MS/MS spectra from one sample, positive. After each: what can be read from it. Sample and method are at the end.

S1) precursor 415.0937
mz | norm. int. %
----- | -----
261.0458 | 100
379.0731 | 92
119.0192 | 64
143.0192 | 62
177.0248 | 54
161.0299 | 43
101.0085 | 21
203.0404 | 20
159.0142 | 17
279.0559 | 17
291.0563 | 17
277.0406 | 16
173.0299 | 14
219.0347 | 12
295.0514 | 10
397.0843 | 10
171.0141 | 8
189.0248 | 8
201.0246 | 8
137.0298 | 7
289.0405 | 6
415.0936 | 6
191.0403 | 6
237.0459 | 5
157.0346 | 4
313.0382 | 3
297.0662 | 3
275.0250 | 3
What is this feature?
Neutral losses: H2O to 397.0843, 2 H2O to 379.0731. Formula: undetermined. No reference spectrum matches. Eluted at 1.6 min.

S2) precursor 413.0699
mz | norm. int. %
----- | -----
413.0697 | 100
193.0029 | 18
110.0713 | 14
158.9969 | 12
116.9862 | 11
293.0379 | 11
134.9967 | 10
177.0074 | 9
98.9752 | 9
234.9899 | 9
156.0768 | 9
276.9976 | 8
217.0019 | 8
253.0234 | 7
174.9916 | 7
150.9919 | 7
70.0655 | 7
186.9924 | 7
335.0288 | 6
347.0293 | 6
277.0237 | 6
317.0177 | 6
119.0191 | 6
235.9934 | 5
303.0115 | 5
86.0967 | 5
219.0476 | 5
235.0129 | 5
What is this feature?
By mass alone: 156.0768 C6H10N3O2+, 110.0713 C5H8N3+, 86.0967 C5H12N+, 70.0655 C4H8N+. Possible markers: 110.0713 (histidine immonium), 86.0967 (leucine or isoleucine immonium), 70.0655 (proline immonium). Formula: undetermined. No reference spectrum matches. Eluted at 1.6 min.

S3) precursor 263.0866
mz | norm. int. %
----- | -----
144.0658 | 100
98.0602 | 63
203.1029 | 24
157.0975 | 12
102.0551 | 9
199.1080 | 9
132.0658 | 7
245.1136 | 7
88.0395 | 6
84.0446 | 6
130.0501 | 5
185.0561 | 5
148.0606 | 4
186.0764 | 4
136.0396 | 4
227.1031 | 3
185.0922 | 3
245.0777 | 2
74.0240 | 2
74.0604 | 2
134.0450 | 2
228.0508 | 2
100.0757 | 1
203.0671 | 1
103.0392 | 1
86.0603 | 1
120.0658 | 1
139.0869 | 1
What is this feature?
Ion C9H15N2O7+, likely [M+H]+ of C9H14N2O7; structure open. Eluted at 1.5 min.

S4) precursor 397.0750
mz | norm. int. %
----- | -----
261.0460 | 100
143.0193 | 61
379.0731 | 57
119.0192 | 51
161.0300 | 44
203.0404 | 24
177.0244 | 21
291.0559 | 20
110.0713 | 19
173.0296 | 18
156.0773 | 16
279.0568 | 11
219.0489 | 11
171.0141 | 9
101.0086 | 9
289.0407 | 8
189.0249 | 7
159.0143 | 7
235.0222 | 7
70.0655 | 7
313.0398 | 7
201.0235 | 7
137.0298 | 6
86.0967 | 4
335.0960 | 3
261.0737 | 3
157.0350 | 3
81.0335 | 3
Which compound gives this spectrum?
By mass alone: 110.0713 C5H8N3+, 70.0655 C4H8N+. Possible markers: 110.0713 (histidine immonium). Formula: undetermined. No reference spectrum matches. Eluted at 1.6 min.

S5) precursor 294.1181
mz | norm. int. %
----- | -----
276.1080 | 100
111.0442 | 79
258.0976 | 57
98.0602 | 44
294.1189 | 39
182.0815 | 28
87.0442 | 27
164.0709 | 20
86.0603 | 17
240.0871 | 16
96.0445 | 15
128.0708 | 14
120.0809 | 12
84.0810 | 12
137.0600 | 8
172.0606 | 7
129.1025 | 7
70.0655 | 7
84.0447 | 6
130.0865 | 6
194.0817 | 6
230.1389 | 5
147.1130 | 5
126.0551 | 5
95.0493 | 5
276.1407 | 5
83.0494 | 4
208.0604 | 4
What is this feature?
Neutral losses: H2O to 276.1080, 2 H2O to 258.0976, 3 H2O to 240.0871. Tentative composition C11H20NO8+. Eluted at 1.6 min.

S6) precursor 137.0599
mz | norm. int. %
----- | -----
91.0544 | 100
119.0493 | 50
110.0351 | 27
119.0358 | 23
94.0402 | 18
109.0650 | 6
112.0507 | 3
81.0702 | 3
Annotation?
Neutral losses: H2O to 119.0493, CH2O2 to 91.0544. Ion C8H9O2+, likely [M+H]+ of C8H8O2; structure open. Eluted at 1.5 min.
Structure candidates for C8H8O2 [M+H]+, most likely first: 3,4-Dihydroxystyrene, C=Cc1ccc(O)c(O)c1: 15%; 2-hydroxy-3-methylcyclohepta-2,4,6-trien-1-one, Cc1ccccc(=O)c1O: 4%; 2'-Hydroxyacetophenone, CC(=O)c1ccccc1O: 3%; Phenylacetic acid, O=C(O)Cc1ccccc1: 3%; something else: 75%

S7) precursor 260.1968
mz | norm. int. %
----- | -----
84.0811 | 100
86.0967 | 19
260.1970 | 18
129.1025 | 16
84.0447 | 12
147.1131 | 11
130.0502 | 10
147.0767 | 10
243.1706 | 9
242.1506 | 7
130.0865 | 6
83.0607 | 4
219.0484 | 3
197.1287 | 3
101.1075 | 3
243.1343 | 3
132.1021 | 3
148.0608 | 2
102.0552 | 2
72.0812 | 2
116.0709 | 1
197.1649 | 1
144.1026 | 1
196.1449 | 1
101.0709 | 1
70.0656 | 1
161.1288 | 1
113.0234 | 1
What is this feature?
Tentatively H-Lys-Leu-OH, CC(C)CC(NC(=O)C(N)CCCCN)C(=O)O or a related isomer (C12H25N3O3, [M+H]+). Likely class: Carboxylic acids and derivatives. Eluted at 1.6 min.
Structure candidates for C12H25N3O3 [M+H]+, most likely first: H-Lys-Leu-OH, CC(C)CC(NC(=O)C(N)CCCCN)C(=O)O: 55%; Lysyl-Isoleucine, CCC(C)C(NC(=O)C(N)CCCCN)C(=O)O: 4%; something else: 41%

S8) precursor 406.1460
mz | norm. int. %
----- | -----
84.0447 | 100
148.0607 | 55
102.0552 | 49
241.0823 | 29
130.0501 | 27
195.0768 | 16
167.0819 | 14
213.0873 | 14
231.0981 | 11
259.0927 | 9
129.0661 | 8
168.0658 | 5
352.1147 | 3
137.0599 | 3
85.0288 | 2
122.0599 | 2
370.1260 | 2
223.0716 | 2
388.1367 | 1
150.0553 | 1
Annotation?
[M+H]+ of C15H23N3O10; probably H-Glu-Glu-Glu-OH, NC(CCC(=O)O)C(=O)NC(CCC(=O)O)C(=O)NC(CCC(=O)O)C(=O)O or a near isomer. Eluted at 1.5 min.
Structure candidates for C15H23N3O10 [M+H]+, most likely first: H-Glu-Glu-Glu-OH, NC(CCC(=O)O)C(=O)NC(CCC(=O)O)C(=O)NC(CCC(=O)O)C(=O)O: 71%; something else: 29%

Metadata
Source: Solanum lycopersicum
Instrument: Q Exactive
Method: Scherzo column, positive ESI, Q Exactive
Extract: methanol-water (1:1)
Material: Locular Tissue
Study: Tomato Endophyte Positive Mode
Tags: Tomato, Endophyte
MassIVE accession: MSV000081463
